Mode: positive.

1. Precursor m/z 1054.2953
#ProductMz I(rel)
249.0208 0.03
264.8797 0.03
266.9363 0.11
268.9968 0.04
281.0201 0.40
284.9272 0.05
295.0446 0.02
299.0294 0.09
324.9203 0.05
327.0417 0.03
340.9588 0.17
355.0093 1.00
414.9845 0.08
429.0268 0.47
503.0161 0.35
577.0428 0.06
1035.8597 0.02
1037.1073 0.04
Likely siloxane background ion. This scan alone may not settle the call. Eluted at 25.0 min.

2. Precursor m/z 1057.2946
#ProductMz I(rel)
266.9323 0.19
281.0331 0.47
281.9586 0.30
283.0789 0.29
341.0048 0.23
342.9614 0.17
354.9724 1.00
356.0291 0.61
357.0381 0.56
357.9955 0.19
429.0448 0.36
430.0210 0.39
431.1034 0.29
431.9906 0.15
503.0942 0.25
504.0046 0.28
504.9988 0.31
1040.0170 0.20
Likely siloxane background ion. This scan alone may not settle the call. Eluted at 25.0 min.

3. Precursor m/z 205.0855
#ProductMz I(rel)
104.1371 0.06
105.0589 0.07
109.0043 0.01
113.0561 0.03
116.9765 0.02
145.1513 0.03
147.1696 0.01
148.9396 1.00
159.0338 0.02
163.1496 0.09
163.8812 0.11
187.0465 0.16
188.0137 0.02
Best ion formula, uncertain: C12H13O3+. This scan alone may not settle the call. Some main peaks are unassigned, so the spectrum may be mixed. Eluted at 24.9 min.

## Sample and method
Acquired on: LTQ Velos ETD
Run type: pooled QC
Method: LC-MS/MS lipidomics positive mode
Dataset: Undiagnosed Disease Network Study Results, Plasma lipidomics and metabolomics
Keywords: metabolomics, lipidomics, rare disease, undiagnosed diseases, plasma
